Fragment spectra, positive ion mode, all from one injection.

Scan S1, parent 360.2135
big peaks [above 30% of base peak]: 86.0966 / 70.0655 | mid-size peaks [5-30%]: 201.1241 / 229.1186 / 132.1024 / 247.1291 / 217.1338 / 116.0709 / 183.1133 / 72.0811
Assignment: [M+H]+ of C16H29N3O6; a weak lead is Leu-Asp-Ile, CCC(C)C(NC(=O)C(CC(=O)O)NC(=O)C(N)CC(C)C)C(=O)O or something close to it. Confidence 0.51. Retention time: 143 s.
Candidates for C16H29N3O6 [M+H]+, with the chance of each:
- Ile-Asp-Ile, CCC(C)C(N)C(=O)NC(CC(=O)O)C(=O)NC(C(=O)O)C(C)CC, p=0.13
- Leu-Asp-Ile, CCC(C)C(NC(=O)C(CC(=O)O)NC(=O)C(N)CC(C)C)C(=O)O, p=0.08
- Ile-Asp-Leu, CCC(C)C(N)C(=O)NC(CC(=O)O)C(=O)NC(CC(C)C)C(=O)O, p=0.06
- Leu-Asp-Leu, CC(C)CC(N)C(=O)NC(CC(=O)O)C(=O)NC(CC(C)C)C(=O)O, p=0.06
- other, p=0.67
Peaks:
- 70.0655 = C4H8N+
- 72.0811 = C4H10N+
- 86.0966 = C5H12N+
- 116.0709 = C5H10NO2+
- 132.1024 = C6H14NO2+
- 183.1133 = C9H15N2O2+
- 201.1241 = C9H17N2O3+
- 217.1338 = C13H17N2O+
- 229.1186 = C10H17N2O4+
- 247.1291 = C10H19N2O5+

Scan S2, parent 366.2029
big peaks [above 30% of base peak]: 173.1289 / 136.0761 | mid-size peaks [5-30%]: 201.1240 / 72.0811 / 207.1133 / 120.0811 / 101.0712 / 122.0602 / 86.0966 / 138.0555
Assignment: [M+H]+ of C18H27N3O5; a weak lead is Thr-Val-Phe, CC(C)C(NC(=O)C(N)C(C)O)C(=O)NC(Cc1ccccc1)C(=O)O or something close to it. Class: Polypeptides. Confidence 0.58. Retention time: 143 s.
Candidates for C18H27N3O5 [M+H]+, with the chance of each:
- Thr-Val-Phe, CC(C)C(NC(=O)C(N)C(C)O)C(=O)NC(Cc1ccccc1)C(=O)O, p=0.58
- Val-Thr-Phe, CC(C)C(N)C(=O)NC(C(=O)NC(Cc1ccccc1)C(=O)O)C(C)O, p=0.03
- other, p=0.39
Peaks:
- 72.0811 = C4H10N+
- 86.0966 = C5H12N+
- 101.0712 = C4H9N2O+
- 120.0811 = C8H10N+
- 122.0602 = C7H8NO+
- 136.0761 = C8H10NO+
- 138.0555 = C7H8NO2+
- 173.1289 = C8H17N2O2+
- 201.1240 = C9H17N2O3+
- 207.1133 = C11H15N2O2+

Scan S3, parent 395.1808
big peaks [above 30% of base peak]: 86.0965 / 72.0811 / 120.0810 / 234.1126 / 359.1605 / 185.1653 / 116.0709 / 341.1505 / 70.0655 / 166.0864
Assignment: Ion C19H27N2O7+, likely [M+H]+ of C19H26N2O7; structure open. Class: Carboxylic acids and derivatives. Confidence 0.88. Retention time: 144 s.
Peaks:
- 70.0655 = C4H8N+
- 72.0811 = C4H10N+
- 86.0965 = C5H12N+
- 116.0709 = C5H10NO2+
- 120.0810 = C8H10N+
- 166.0864 = C9H12NO2+
- 185.1653 = C10H21N2O+
- 234.1126 = C13H16NO3+
- 341.1505 = C19H21N2O4+ (3 H2O lost)
- 359.1605 = C19H23N2O5+ (2 H2O lost)

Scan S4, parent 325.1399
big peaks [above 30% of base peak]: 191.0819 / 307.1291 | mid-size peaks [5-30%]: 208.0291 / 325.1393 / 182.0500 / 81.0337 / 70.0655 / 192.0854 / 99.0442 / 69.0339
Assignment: [M+H]+ of C15H20N2O6, probably Quinoxalinedione + 2Methyl +, Cc1cc2[nH]c(=O)c(=O)n(CC(O)C(O)C(O)CO)c2cc1C. Class: Diazanaphthalenes. Confidence 0.80. Retention time: 144 s.
Candidates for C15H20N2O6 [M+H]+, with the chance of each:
- Quinoxalinedione + 2Methyl +, Cc1cc2[nH]c(=O)c(=O)n(CC(O)C(O)C(O)CO)c2cc1C, p=0.80
- other, p=0.20
Peaks:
- 69.0339 = C4H5O+
- 70.0655 = C4H8N+
- 81.0337 = C5H5O+
- 99.0442 = C5H7O2+
- 191.0819 = C10H11N2O2+ (*n1c(=O)c(=O)[nH]c2cc(C)c(C)cc21)
- 307.1291 = C15H19N2O5+ (H2O lost)
- 325.1393 = C15H21N2O6+ precursor

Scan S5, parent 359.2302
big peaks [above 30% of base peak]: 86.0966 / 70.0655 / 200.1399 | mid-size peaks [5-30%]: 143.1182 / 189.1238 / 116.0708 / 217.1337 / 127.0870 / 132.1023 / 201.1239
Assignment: [M+H]+ of C16H30N4O5; a weak lead is Asn-Leu-Ile, CCC(C)C(NC(=O)C(CC(C)C)NC(=O)C(N)CC(N)=O)C(=O)O or something close to it. Class: Polypeptides. Confidence 0.51. Retention time: 145 s.
Peaks:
- 70.0655 = C4H8N+
- 86.0966 = C5H12N+
- 116.0708 = C5H10NO2+
- 127.0870 = C6H11N2O+
- 132.1023 = C6H14NO2+
- 143.1182 = C7H15N2O+
- 189.1238 = C8H17N2O3+
- 200.1399 = C9H18N3O2+
- 201.1239 = C9H17N2O3+
- 217.1337 = C13H17N2O+

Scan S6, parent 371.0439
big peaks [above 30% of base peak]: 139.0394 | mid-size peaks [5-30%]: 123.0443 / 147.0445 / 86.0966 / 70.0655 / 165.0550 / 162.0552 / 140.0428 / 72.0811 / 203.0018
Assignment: Small ions: 139.0394 C7H7O3+, 123.0443 C7H7O2+, 86.0966 C5H12N+, 72.0811 C4H10N+, 70.0655 C4H8N+. No formula scored well. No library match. Retention time: 145 s.

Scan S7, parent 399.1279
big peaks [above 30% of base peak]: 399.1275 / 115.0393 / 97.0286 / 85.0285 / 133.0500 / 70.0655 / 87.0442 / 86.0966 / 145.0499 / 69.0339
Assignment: [M+Na]+ of C17H20N4O6; probably Riboflavin, Cc1cc2nc3c(=O)[nH]c(=O)nc-3n(CC(O)C(O)C(O)CO)c2cc1C or a near isomer. This ion alone may not settle the call. Confidence 0.75. Retention time: 145 s.
Peaks:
- 69.0339 = C4H5O+
- 70.0655 = C4H8N+
- 85.0285 = C4H5O2+
- 86.0966 = C5H12N+
- 87.0442 = C4H7O2+
- 97.0286 = C5H5O2+
- 115.0393 = C5H7O3+
- 133.0500 = C5H9O4+
- 145.0499 = C6H9O4+
- 399.1275 = C17H20N4NaO6+ precursor

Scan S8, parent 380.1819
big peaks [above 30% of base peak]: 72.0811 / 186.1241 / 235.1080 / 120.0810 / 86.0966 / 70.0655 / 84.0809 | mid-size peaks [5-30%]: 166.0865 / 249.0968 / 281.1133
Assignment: [M+H]+ of C18H25N3O6; a weak lead is Asp-Val-Phe, CC(C)C(NC(=O)C(N)CC(=O)O)C(=O)NC(Cc1ccccc1)C(=O)O or something close to it. Class: Polypeptides. Confidence 0.52. Retention time: 146 s.
Candidates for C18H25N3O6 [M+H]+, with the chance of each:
- Val-Asp-Phe, CC(C)C(N)C(=O)NC(CC(=O)O)C(=O)NC(Cc1ccccc1)C(=O)O, p=0.30
- Asp-Val-Phe, CC(C)C(NC(=O)C(N)CC(=O)O)C(=O)NC(Cc1ccccc1)C(=O)O, p=0.04
- other, p=0.66
Peaks:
- 70.0655 = C4H8N+
- 72.0811 = C4H10N+
- 84.0809 = C5H10N+
- 86.0966 = C5H12N+
- 120.0810 = C8H10N+
- 166.0865 = C9H12NO2+
- 186.1241 = C8H16N3O2+
- 235.1080 = C12H15N2O3+
- 281.1133 = C13H17N2O5+ (C5H9NO lost)

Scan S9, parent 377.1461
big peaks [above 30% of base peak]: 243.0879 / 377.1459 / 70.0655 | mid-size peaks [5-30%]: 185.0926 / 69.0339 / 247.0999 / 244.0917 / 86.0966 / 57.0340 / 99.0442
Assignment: [M+H]+ of C17H20N4O6, probably Riboflavin, Cc1cc2nc3c(=O)[nH]c(=O)nc-3n(CC(O)C(O)C(O)CO)c2cc1C. Class: Pteridines and derivatives. Confidence 0.79. Retention time: 146 s.
Candidates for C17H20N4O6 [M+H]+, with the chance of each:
- Riboflavin, Cc1cc2nc3c(=O)[nH]c(=O)nc-3n(CC(O)C(O)C(O)CO)c2cc1C, p=0.79
- Cc1cc2nc3[nH]c(=O)n(CC(O)C(O)C(O)CO)c(=O)c3nc2cc1C, p=0.06
- Cc1cccc2c1nc1c(=O)n(C)c(=O)nc-1n2CC(O)C(O)C(O)CO, p=0.05
- Cc1cc2nc(-c3nnco3)c(=O)n(CC(O)C(O)C(O)CO)c2cc1C, p=0.05
- other, p=0.05
Peaks:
- 57.0340 = C3H5O+
- 69.0339 = C4H5O+
- 70.0655 = C4H8N+
- 86.0966 = C5H12N+
- 99.0442 = C5H7O2+
- 185.0926 = C8H13N2O3+
- 243.0879 = C12H11N4O2+ (*n1c2nc(=O)[nH]c(=O)c-2nc2cc(C)c(C)cc21)
- 377.1459 = C17H21N4O6+ precursor

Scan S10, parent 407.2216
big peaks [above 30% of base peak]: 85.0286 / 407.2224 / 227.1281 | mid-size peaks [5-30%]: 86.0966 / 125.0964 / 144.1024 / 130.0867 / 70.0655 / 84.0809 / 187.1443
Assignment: Ion C18H35N2O6S+, likely [M+H]+ of C18H34N2O6S; structure open. Confidence 0.87. Retention time: 146 s.
Candidates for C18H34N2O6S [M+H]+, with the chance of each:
- CCCCCC(CC(=O)OC(CC(=O)[O-])C[N+](C)(C)C)SCC(N)C(=O)O (in silico), p=0.19
- other, p=0.81
Peaks:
- 70.0655 = C4H8N+
- 84.0809 = C5H10N+
- 85.0286 = C4H5O2+
- 86.0966 = C5H12N+
- 125.0964 = C8H13O+
- 130.0867 = C6H12NO2+
- 144.1024 = C7H14NO2+
- 187.1443 = C9H19N2O2+
- 227.1281 = C12H19O4+
- 407.2224 = C18H35N2O6S+ precursor

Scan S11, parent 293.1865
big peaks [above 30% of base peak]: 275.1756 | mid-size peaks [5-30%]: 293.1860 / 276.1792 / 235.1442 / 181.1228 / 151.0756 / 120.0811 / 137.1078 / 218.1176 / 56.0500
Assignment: Ion C16H25N2O3+, likely [M+H]+ of C16H24N2O3; structure open. A better scan would help confirm this. Confidence 0.73. Retention time: 147 s.
Candidates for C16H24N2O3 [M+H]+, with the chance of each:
- CC(=O)NCCCCCNC(=O)CCc1ccccc1O (in silico), p=0.10
- other, p=0.90
Peaks:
- 56.0500 = C3H6N+
- 120.0811 = C8H10N+
- 137.1078 = C8H13N2+
- 151.0756 = C9H11O2+
- 181.1228 = C11H17O2+
- 218.1176 = C13H16NO2+ (C3H9NO lost)
- 235.1442 = C13H19N2O2+ (C3H6O lost)
- 275.1756 = C16H23N2O2+ (H2O lost)
- 293.1860 = C16H25N2O3+ precursor

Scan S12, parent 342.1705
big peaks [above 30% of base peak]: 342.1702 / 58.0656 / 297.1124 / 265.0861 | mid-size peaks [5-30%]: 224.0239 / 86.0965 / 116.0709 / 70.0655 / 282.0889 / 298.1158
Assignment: Ion formula C20H24NO4+; adduct and structure open. Class: Aporphines. Confidence 1.00. Retention time: 147 s.
Candidates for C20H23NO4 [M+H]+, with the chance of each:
- Magnoflorine, COc1cc2c3c(c1[O-])-c1c(ccc(OC)c1O)CC3[N+](C)(C)CC2, p=0.30
- other, p=0.70
Peaks:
- 58.0656 = C3H8N+
- 70.0655 = C4H8N+
- 86.0965 = C5H12N+
- 116.0709 = C5H10NO2+
- 265.0861 = C17H13O3+ (C3H11NO lost)
- 282.0889 = C17H14O4+•
- 297.1124 = C18H17O4+ (C2H7N lost)
- 342.1702 = C20H24NO4+ precursor

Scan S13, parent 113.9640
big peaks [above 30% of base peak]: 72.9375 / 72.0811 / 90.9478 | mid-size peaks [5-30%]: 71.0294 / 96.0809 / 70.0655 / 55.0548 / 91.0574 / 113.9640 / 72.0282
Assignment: No formula scored well. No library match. Retention time: 148 s.

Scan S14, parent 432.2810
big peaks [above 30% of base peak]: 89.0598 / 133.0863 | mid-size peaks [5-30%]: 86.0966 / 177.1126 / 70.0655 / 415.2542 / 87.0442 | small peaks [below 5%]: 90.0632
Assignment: [M+NH4]+ of C18H38O10, probably Nonaethylene glycol, OCCOCCOCCOCCOCCOCCOCCOCCOCCO. Class: Organooxygen compounds. Confidence 0.85. Retention time: 149 s.
Candidates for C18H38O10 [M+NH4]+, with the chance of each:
- Nonaethylene glycol, OCCOCCOCCOCCOCCOCCOCCOCCOCCO, p=0.85
- other, p=0.15
Peaks:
- 87.0442 = C4H7O2+
- 89.0598 = C4H9O2+ (*CCOCCO)
- 133.0863 = C6H13O3+ (*CCOCCOCCO)
- 177.1126 = C8H17O4+ (*CCOCCOCCOCCO)
- 415.2542 = C18H39O10+ (NH3 lost)

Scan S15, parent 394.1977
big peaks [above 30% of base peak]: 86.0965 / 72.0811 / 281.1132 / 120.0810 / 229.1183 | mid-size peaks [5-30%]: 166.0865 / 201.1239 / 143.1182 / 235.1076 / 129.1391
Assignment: Ion C19H28N3O6+, likely [M+H]+ of C19H27N3O6; structure open. Confidence 0.95. Retention time: 150 s.
Candidates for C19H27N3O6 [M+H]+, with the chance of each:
- Ile-Asp-Phe, CCC(C)C(N)C(=O)NC(CC(=O)O)C(=O)NC(Cc1ccccc1)C(=O)O, p=0.30
- Leu-Asp-Phe, CC(C)CC(N)C(=O)NC(CC(=O)O)C(=O)NC(Cc1ccccc1)C(=O)O, p=0.12
- other, p=0.58
Peaks:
- 72.0811 = C4H10N+
- 86.0965 = C5H12N+
- 120.0810 = C8H10N+
- 129.1391 = C7H17N2+
- 143.1182 = C7H15N2O+
- 166.0865 = C9H12NO2+
- 201.1239 = C9H17N2O3+
- 229.1183 = C10H17N2O4+
- 235.1076 = C12H15N2O3+
- 281.1132 = C13H17N2O5+

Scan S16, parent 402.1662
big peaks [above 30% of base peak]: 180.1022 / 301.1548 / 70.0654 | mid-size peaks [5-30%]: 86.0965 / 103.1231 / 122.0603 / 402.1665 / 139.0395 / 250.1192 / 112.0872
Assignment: Tentative composition C20H24N3O6+. Confidence 0.62. Retention time: 151 s.
Candidates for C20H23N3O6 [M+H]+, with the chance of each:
- CN(CC1COc2ccccc2O1)C(=O)CN1C(=O)C(=O)N(C2CCCC2)C1=O, p=0.10
- other, p=0.90
Peaks:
- 70.0654 = C4H8N+
- 86.0965 = C5H12N+
- 103.1231 = C5H15N2+
- 112.0872 = C5H10N3+
- 122.0603 = C7H8NO+
- 139.0395 = C7H7O3+
- 180.1022 = C10H14NO2+
- 250.1192 = C12H16N3O3+
- 301.1548 = C17H21N2O3+
- 402.1665 = C20H24N3O6+ precursor

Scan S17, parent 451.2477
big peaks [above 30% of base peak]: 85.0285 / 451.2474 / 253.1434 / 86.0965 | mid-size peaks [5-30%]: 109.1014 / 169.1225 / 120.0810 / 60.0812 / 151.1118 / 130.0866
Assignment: Small ions: 169.1225 C10H17O2+, 151.1118 C10H15O+, 130.0866 C6H12NO2+, 120.0810 C8H10N+, 109.1014 C8H13+, 86.0965 C5H12N+, 85.0285 C4H5O2+, 60.0812 C3H10N+. Candidate ion formulas, none certain: C20H39N2O7S+ (96% of fragment height). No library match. Retention time: 151 s.

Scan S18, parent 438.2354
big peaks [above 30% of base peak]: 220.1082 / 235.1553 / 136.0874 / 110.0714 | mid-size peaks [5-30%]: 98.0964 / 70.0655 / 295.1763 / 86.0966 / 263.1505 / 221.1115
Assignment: Precursor loses C8H13NO5 to 235.1553. Small ions: 136.0874 C7H10N3+, 110.0714 C5H8N3+, 98.0964 C6H12N+, 86.0966 C5H12N+, 70.0655 C4H8N+. Candidate ion formulas, none certain: C20H32N5O6+ (93% of fragment height). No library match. Retention time: 152 s.

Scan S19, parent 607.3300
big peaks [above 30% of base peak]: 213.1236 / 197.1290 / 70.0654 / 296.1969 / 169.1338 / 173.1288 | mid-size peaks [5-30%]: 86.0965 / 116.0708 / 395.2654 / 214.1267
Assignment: Candidate ion formulas, none certain: C25H47N6O11+ (93% of fragment height). Top candidate: [M+H]+ of C25H46N6O11. Under C25H47N6O11+: main product ions: 296.1969 C15H26N3O3+, 213.1236 C10H17N2O3+, 197.1290 C10H17N2O2+, 173.1288 C8H17N2O2+, 169.1338 C9H17N2O+, 116.0708 C5H10NO2+, 86.0965 C5H12N+, 70.0654 C4H8N+. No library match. Retention time: 152 s.

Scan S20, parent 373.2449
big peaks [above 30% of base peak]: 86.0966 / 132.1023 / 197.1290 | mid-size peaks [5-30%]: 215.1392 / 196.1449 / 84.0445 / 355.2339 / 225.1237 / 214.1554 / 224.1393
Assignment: [M+H]+ of C17H32N4O5; a weak lead is Gln-Leu-Ile, CCC(C)C(NC(=O)C(CC(C)C)NC(=O)C(N)CCC(N)=O)C(=O)O or something close to it. Class: Carboxylic acids and derivatives. Confidence 0.51. Retention time: 152 s.
Peaks:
- 84.0445 = C4H6NO+
- 86.0966 = C5H12N+
- 132.1023 = C6H14NO2+
- 196.1449 = C10H18N3O+
- 197.1290 = C10H17N2O2+
- 214.1554 = C10H20N3O2+
- 215.1392 = C10H19N2O3+
- 224.1393 = C11H18N3O2+
- 225.1237 = C11H17N2O3+
- 355.2339 = C17H31N4O4+ (H2O lost)

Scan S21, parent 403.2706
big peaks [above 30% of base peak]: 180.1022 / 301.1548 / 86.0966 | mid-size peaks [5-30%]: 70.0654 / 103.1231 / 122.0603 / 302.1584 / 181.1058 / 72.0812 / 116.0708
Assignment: Small ions: 122.0603 C7H8NO+, 116.0708 C5H10NO2+, 103.1231 C5H15N2+, 86.0966 C5H12N+, 72.0812 C4H10N+, 70.0654 C4H8N+. Candidate ion formulas, none certain: C22H35N4O3+ (87% of fragment height). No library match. Retention time: 153 s.

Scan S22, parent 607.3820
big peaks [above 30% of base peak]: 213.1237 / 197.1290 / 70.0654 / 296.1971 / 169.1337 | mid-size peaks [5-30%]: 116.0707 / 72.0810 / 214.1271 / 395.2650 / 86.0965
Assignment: [M+H]+ of C30H50N6O7; a weak lead is CC(C)C(NC(=O)C1CCCN1)C(=O)NC(C(=O)NC(C(=O)N1CCCC1C(=O)N1CCCC1C(=O)O)C(C)C)C(C)C or something close to it. Class: Polypeptides. Confidence 0.59. Retention time: 153 s.
Candidates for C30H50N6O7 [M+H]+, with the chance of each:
- CC(C)C(NC(=O)C1CCCN1)C(=O)NC(C(=O)NC(C(=O)N1CCCC1C(=O)N1CCCC1C(=O)O)C(C)C)C(C)C, p=0.59
- other, p=0.41
Peaks:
- 70.0654 = C4H8N+
- 72.0810 = C4H10N+
- 86.0965 = C5H12N+
- 116.0707 = C5H10NO2+
- 169.1337 = C9H17N2O+
- 197.1290 = C10H17N2O2+
- 213.1237 = C10H17N2O3+
- 296.1971 = C15H26N3O3+
- 395.2650 = C20H35N4O4+

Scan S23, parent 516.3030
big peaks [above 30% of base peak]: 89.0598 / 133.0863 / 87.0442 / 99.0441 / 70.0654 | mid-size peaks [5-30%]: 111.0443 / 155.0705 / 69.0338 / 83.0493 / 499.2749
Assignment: Tentative composition C22H46NO12+. Confidence 0.69. Retention time: 153 s.
Peaks:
- 69.0338 = C4H5O+
- 83.0493 = C5H7O+
- 87.0442 = C4H7O2+
- 89.0598 = C4H9O2+
- 99.0441 = C5H7O2+
- 111.0443 = C6H7O2+
- 133.0863 = C6H13O3+
- 155.0705 = C8H11O3+
- 499.2749 = C22H43O12+ (NH3 lost)

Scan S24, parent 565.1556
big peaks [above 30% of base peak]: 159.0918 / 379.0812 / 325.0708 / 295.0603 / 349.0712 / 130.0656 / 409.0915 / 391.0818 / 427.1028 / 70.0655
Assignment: Small ions: 159.0918 C10H11N2+, 130.0656 C9H8N+, 70.0655 C4H8N+. No formula scored well. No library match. Retention time: 153 s.

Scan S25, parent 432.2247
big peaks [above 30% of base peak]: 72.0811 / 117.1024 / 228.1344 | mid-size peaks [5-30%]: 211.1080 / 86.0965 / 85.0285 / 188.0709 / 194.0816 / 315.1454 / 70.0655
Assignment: [M+H]+ of C21H29N5O5; probably CC(C)C(N)C(=O)NC(CCC(N)=O)C(=O)NC(Cc1c[nH]c2ccccc12)C(=O)O or a near isomer. Class: Polypeptides. Confidence 0.71. Retention time: 154 s.
Candidates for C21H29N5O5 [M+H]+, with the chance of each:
- CC(C)C(N)C(=O)NC(CCC(N)=O)C(=O)NC(Cc1c[nH]c2ccccc12)C(=O)O, p=0.71
- other, p=0.29
Peaks:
- 70.0655 = C4H8N+
- 72.0811 = C4H10N+
- 85.0285 = C4H5O2+
- 86.0965 = C5H12N+
- 117.1024 = C5H13N2O+
- 188.0709 = C11H10NO2+
- 194.0816 = C10H12NO3+
- 211.1080 = C10H15N2O3+
- 228.1344 = C10H18N3O3+
- 315.1454 = C16H19N4O3+

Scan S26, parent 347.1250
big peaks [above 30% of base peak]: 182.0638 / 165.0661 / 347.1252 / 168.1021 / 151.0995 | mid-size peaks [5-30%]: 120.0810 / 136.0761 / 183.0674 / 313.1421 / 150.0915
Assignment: Tentative composition C17H19N2O6+. A better scan would help confirm this. Confidence 0.73. Retention time: 156 s.
Peaks:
- 120.0810 = C8H10N+
- 136.0761 = C8H10NO+
- 150.0915 = C9H12NO+
- 151.0995 = C9H13NO+•
- 165.0661 = C8H9N2O2+
- 168.1021 = C9H14NO2+
- 347.1252 = C17H19N2O6+ precursor

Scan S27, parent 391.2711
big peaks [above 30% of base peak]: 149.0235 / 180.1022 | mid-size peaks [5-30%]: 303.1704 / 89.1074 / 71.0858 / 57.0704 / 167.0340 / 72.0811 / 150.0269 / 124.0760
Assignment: Small ions: 124.0760 C7H10NO+, 89.1074 C4H13N2+, 72.0811 C4H10N+, 71.0858 C5H11+, 57.0704 C4H9+. Candidate ion formulas, none certain: C21H35N4O3+ (82% of fragment height). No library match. Retention time: 156 s.

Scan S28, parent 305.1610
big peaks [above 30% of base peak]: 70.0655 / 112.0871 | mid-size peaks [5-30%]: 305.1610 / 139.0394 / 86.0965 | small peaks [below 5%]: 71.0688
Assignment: Tentative composition C15H21N4O3+. Confidence 0.54. Retention time: 157 s.
Candidates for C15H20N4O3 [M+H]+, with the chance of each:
- COc1cc(C=CC(=O)NC2CCCN2C(=N)N)ccc1O (in silico), p=0.13
- other, p=0.87
Peaks:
- 70.0655 = C4H8N+
- 86.0965 = C5H12N+
- 112.0871 = C5H10N3+
- 139.0394 = C7H7O3+
- 305.1610 = C15H21N4O3+ precursor

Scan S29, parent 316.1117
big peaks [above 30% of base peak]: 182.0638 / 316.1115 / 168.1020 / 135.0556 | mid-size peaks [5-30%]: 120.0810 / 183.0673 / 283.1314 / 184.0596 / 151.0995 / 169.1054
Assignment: [M+H]+ of C16H17N3O2S, probably 5-O-Desmethyl Omeprazole Sulfide, COc1c(C)cnc(CSc2nc3ccc(O)cc3[nH]2)c1C. Class: Benzimidazoles. Confidence 0.77. Retention time: 158 s.
Candidates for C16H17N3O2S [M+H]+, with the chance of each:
- 5-O-Desmethyl Omeprazole Sulfide, COc1c(C)cnc(CSc2nc3ccc(O)cc3[nH]2)c1C, p=0.77
- other, p=0.23
Peaks:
- 120.0810 = C8H10N+
- 135.0556 = C7H7N2O+ (*c1nc2ccc(O)cc2[nH]1)
- 151.0995 = C9H13NO+•
- 168.1020 = C9H14NO2+
- 182.0638 = C9H12NOS+ (*SCc1ncc(C)c(OC)c1C)
- 283.1314 = C16H17N3O2+•
- 316.1115 = C16H18N3O2S+ precursor

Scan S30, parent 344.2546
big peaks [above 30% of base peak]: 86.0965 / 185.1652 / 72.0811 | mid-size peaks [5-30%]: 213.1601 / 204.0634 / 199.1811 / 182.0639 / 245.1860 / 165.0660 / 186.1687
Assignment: [M+H]+ of C17H33N3O4; a weak lead is Val-Leu-Ile, CCC(C)C(NC(=O)C(CC(C)C)NC(=O)C(N)C(C)C)C(=O)O or something close to it. Class: Polypeptides. Confidence 0.51. Retention time: 161 s.
Candidates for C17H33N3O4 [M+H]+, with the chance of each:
- Val-Ile-Ile, CCC(C)C(NC(=O)C(NC(=O)C(N)C(C)C)C(C)CC)C(=O)O, p=0.06
- Val-Ile-Leu, CCC(C)C(NC(=O)C(N)C(C)C)C(=O)NC(CC(C)C)C(=O)O, p=0.04
- Val-Leu-Ile, CCC(C)C(NC(=O)C(CC(C)C)NC(=O)C(N)C(C)C)C(=O)O, p=0.03
- other, p=0.87
Peaks:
- 72.0811 = C4H10N+
- 86.0965 = C5H12N+
- 165.0660 = C8H9N2O2+
- 185.1652 = C10H21N2O+
- 199.1811 = C11H23N2O+
- 213.1601 = C11H21N2O2+
- 245.1860 = C12H25N2O3+ (C5H9NO lost)

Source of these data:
Organism: Homo sapiens
Acquired on: Q Exactive
Preparation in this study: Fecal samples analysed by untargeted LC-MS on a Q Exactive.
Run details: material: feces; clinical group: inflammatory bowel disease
Title: IBD Stool Samples Metabolomics
